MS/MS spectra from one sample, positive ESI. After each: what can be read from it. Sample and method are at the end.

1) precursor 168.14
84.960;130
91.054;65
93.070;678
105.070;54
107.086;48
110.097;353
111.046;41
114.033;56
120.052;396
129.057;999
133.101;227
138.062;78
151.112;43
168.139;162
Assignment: Low-mass fragments fit 110.097 C7H12N+, 93.070 C7H9+. Observed at 7.9 min.

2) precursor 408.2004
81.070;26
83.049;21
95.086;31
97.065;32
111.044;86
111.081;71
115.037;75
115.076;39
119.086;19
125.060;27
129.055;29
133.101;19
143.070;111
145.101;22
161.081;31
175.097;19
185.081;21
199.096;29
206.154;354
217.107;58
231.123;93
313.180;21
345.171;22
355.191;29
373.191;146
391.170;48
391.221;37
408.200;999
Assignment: Low-mass fragments fit 161.081 C7H13O4+, 145.101 C11H13+, 143.070 C7H11O3+, 133.101 C10H13+, 129.055 C6H9O3+, 125.060 C7H9O2+, 119.086 C9H11+, 115.076 C6H11O2+, 111.081 C7H11O+, 111.044 C6H7O2+, 97.065 C6H9O+, 95.086 C7H11+, 83.049 C5H7O+, 81.070 C6H9+. Observed at 8.0 min.

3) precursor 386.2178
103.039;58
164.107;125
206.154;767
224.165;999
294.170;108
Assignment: Low-mass fragments fit 164.107 C10H14NO+, 103.039 C4H7O3+. Observed at 7.9 min.

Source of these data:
Source given for the study: environmental samples
Mass spectrometer: Q Exactive
Setting: coral reef, Moorea
Material: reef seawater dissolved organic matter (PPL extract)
Extract: solid-phase extraction (PPL)
Title: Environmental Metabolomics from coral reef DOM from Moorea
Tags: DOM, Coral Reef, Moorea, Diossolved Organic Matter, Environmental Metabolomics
